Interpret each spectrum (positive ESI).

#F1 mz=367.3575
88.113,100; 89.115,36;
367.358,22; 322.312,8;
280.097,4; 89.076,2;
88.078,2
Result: Ion formula probably C24H47O2+. Much of the strong signal is not assigned to this ion. Retention time: 272 s.

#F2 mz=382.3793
382.377,100 (C23H48N3O+ precursor); 365.355,14 (C23H45N2O+ loss of NH3);
308.293,8 (C20H38NO+ loss of C3H10N2); 102.128,6 (C6H16N+);
364.356,4; 59.062,4;
103.133,3; 301.145,2;
365.287,2; 364.309,2;
173.143,2; 324.332,2;
365.330,1; 348.324,1;
289.238,1; 365.312,1;
294.278,1 (C19H36NO+ loss of C4H12N2); 347.322,1
Result: C23H48N3O+; most likely C23H47N3O as [M+H]+. No structure assigned. Estimated probability 0.73. Retention time: 272 s.

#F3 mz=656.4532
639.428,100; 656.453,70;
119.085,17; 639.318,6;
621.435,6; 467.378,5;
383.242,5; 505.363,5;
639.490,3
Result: Losses from the precursor: NH3 to 639.428. Fragments with one fitting formula: 119.085 C9H11+. No confident formula. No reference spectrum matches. Retention time: 301 s.

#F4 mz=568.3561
551.326,100 (C34H48O4P+ loss of NH3); 439.203,38 (C26H32O4P+ loss of C8H19N);
495.267,34 (C30H40O4P+ loss of C4H11N); 568.356,18 (C34H51NO4P+ precursor);
383.140,12 (C22H24O4P+ loss of C12H27N); 327.080,4
Result: C34H51NO4P+; most likely C34H47O4P as [M+NH4]+. No structure assigned. Estimated probability 0.90. Retention time: 342 s.
Possible structures for C34H47O4P [M+NH4]+ (probability): bis(2,4-ditert-butylphenyl) phenyl phosphate, CC(C)(C)c1ccc(OP(=O)(Oc2ccccc2)Oc2ccc(C(C)(C)C)cc2C(C)(C)C)c(C(C)(C)C)c1, p=0.22; CC(C)(C)c1ccc(OP(=O)(Oc2ccc(C(C)(C)C)cc2)Oc2ccc(C(C)(C)C)cc2C(C)(C)C)cc1 (in silico), p=0.12; other, p=0.66

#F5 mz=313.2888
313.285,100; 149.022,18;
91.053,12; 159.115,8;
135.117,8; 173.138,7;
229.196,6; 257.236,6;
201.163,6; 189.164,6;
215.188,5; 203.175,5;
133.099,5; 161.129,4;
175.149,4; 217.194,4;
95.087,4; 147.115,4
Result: Fragments with one fitting formula: 135.117 C10H15+. No confident formula. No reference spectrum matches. Retention time: 362 s.

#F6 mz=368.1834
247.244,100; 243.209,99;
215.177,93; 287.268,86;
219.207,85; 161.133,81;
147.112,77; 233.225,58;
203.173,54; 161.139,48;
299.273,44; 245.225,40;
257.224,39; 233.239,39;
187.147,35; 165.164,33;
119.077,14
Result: Fragments with one fitting formula: 165.164 C12H21+, 161.139 C6H17N4O+, 161.133 C12H17+, 147.112 C6H15N2O2+. No confident formula. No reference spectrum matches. Retention time: 362 s.

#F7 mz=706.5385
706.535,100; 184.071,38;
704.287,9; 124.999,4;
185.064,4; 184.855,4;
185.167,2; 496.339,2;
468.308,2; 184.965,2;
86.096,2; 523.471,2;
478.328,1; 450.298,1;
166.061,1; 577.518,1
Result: Ion formula probably C38H77NO8P+. Another ion of the same compound would help confirm this. Retention time: 363 s.

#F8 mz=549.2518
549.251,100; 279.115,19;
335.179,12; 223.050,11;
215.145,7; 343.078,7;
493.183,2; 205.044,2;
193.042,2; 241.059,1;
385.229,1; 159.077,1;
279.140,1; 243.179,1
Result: [M+H]+ of C29H42O6P2; a weak lead is CC(C)(C)c1ccc(OP2OCC3(COP(Oc4ccccc4C(C)(C)C)OC3)CO2)c(C(C)(C)C)c1 or something close to it. This scan alone may not settle the call. Estimated probability 0.51. Retention time: 365 s.
Possible structures for C29H42O6P2 [M+H]+ (probability): CC(C)(C)c1ccc(OP2OCC3(CO2)COP(Oc2ccc(C(C)(C)C)cc2C(C)(C)C)OC3)cc1, p=0.30; CC(C)(C)c1ccc(OP2OCC3(COP(Oc4ccccc4C(C)(C)C)OC3)CO2)c(C(C)(C)C)c1, p=0.26; other, p=0.44

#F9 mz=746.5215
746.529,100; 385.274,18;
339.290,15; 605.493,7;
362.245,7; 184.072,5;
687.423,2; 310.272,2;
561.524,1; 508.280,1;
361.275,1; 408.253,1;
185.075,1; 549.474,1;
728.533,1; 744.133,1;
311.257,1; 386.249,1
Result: Candidate ion formulas, none certain: C43H72NO9+, score 0.14. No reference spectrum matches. Retention time: 366 s.

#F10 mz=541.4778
285.242,100 (C17H33O3+); 313.274,95 (C19H37O3+);
523.462,73; 523.484,70;
109.098,5; 85.029,3;
57.071,3; 211.206,2
Result: Ion formula probably C33H65O5+. Retention time: 390 s.

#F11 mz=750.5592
609.521,100 (C34H74O6P+ loss of C6H7NO3); 386.277,44;
387.281,40; 385.272,24;
365.263,19; 361.273,19 (C23H37O3+);
364.261,17 (C18H39NO4P+); 390.277,11;
366.266,10; 389.306,9 (C25H41O3+);
363.289,7 (C23H39O3+); 732.525,5;
510.289,4; 362.245,3;
608.512,3; 184.074,3;
388.261,3; 509.282,3
Result: Ion formula probably C40H81NO9P+. This scan alone may not settle the call. Estimated probability 0.63. Retention time: 401 s.

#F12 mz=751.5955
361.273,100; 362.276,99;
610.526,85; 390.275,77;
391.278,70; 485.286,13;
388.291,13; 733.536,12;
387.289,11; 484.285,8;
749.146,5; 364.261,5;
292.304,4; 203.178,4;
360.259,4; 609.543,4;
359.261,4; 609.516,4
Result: Candidate ion formulas, none certain: C40H84N2O8P+, score 0.13. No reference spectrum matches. Retention time: 416 s.

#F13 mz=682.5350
682.536,100 (C43H72NO5+ precursor); 361.273,47 (C23H37O3+);
647.517,16; 385.282,13;
665.533,12 (C43H71NO4+•); 665.515,9 (C43H69O5+ loss of NH3);
337.275,9; 647.489,8;
269.232,7; 337.256,6;
361.299,4; 665.445,4;
161.135,3; 665.494,3;
223.138,2; 119.083,2;
203.180,2 (C15H23+); 157.113,2
Result: Ion formula probably C43H72NO5+. Estimated probability 0.59. Retention time: 430 s.

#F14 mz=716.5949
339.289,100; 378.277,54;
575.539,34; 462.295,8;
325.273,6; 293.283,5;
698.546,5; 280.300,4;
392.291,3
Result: Candidate ion formulas, none certain: C41H83NO6P+, score 0.75; C48H78NO3+, score 0.17. Under C41H83NO6P+: main product ions: 575.539 C38H71O3+, 462.295 C23H45NO6P+, 339.289 C21H39O3+, 325.273 C20H37O3+, 293.283 C20H37O+. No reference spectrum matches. Retention time: 448 s.

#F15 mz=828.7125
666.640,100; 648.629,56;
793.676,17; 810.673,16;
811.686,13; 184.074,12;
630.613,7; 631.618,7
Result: Losses from the precursor: NH3 to 811.686, H2O + NH3 to 793.676. No confident formula. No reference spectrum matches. Retention time: 477 s.

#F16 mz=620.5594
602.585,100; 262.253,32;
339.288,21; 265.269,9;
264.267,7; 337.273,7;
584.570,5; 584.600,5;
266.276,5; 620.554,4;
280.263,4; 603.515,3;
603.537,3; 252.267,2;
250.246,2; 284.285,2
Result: Composition C39H74NO4+; not identified further. Retention time: 488 s.

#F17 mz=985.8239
968.803,100 (C57H111NO8P+ loss of NH3); 282.280,61 (C18H36NO+);
589.554,40; 700.528,11 (C39H75NO7P+);
870.699,11 (C50H97NO8P+ loss of C7H17N); 310.309,10 (C20H40NO+);
884.714,4; 870.653,4;
307.297,3; 561.526,3;
925.663,3; 308.302,2;
184.072,2; 728.546,2
Result: Ion formula probably C57H114N2O8P+. Another ion of the same compound would help confirm this. Estimated probability 0.58. Retention time: 535 s.

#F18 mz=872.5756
184.072,100 (C5H15NO4P+); 869.924,30;
608.463,10; 125.000,7 (C2H6O4P+);
687.625,4
Result: Likely the lipid PC 42:9;O (C50H82NO9P, [M+H]+). Estimated probability 0.85. Retention time: 555 s.

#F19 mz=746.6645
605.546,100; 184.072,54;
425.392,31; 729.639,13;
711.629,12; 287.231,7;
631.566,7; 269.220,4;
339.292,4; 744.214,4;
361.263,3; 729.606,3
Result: Losses from the precursor: NH3 to 729.639, H2O + NH3 to 711.629. No confident formula. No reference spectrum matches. Retention time: 566 s.

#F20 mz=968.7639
968.776,100 (C63H102NO6+ precursor); 623.512,13 (C37H69NO6+•);
88.113,6; 116.142,2;
951.761,2 (C63H101NO5+•); 695.496,2;
385.275,1 (C25H37O3+); 900.702,1 (C58H94NO6+ loss of C5H8);
313.275,1 (C19H37O3+); 908.722,1;
899.725,1; 695.522,1 (C44H71O6+);
311.233,1; 89.114,1;
598.495,1; 293.242,1
Result: Composition C63H102NO6+; not identified further. Likely class: Glycerolipids. This scan alone may not settle the call. Estimated probability 0.94. Retention time: 603 s.

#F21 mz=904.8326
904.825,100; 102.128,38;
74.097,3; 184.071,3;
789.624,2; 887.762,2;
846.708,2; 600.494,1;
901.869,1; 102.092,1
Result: Ion formula probably C57H110NO6+. Estimated probability 0.85. Retention time: 610 s.

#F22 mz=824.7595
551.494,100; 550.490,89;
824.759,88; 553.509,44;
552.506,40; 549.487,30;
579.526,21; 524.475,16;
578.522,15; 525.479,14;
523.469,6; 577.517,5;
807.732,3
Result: Ion formula probably C51H100NO6+. The selected precursor is its M+2 isotope peak. Retention time: 622 s.

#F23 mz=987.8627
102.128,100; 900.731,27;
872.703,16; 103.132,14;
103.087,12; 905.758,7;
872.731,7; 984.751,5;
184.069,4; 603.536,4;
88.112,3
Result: Fragments with one fitting formula: 103.087 C4H11N2O+, 102.128 C6H16N+. No confident formula. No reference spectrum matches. Retention time: 641 s.

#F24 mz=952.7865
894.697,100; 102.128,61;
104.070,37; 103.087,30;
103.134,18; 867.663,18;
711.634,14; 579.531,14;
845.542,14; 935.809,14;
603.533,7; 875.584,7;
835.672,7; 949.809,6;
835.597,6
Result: Fragments with one fitting formula: 104.070 C4H10NO2+, 103.087 C4H11N2O+, 102.128 C6H16N+. No confident formula. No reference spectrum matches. Retention time: 656 s.

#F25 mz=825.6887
825.694,100 (C51H94NaO6+ precursor); 552.511,33;
551.504,17 (C35H67O4+); 823.083,4;
765.463,3; 569.459,2;
550.485,2; 580.525,2;
549.490,2 (C35H65O4+); 571.460,1;
554.527,1; 523.480,1;
240.239,1; 579.528,1;
571.492,1
Result: Ion formula probably C51H94NaO6+. Retention time: 672 s.

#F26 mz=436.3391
436.341,100 (C26H46NO4+ precursor); 391.283,53 (C24H39O4+ loss of C2H7N);
149.023,42 (C8H5O3+); 377.126,20;
279.161,8; 167.033,7;
261.041,6; 419.316,4 (C26H43O4+ loss of NH3);
261.147,3; 395.098,2;
217.054,2; 113.132,2;
88.112,2; 71.087,2;
419.252,2; 419.350,1;
279.057,1; 383.327,1
Result: C26H46NO4+; most likely C26H42O4 as [M+NH4]+. No structure assigned. This scan alone may not settle the call. Estimated probability 0.84. Retention time: 733 s.

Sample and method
Source: Mus musculus
Study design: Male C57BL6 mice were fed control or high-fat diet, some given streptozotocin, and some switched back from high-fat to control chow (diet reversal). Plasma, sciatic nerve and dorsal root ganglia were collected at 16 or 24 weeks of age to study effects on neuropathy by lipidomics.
Run details: strain: C57BL/6; material: sciatic nerve; time: 16 weeks of age; treatment: control diet
Dataset: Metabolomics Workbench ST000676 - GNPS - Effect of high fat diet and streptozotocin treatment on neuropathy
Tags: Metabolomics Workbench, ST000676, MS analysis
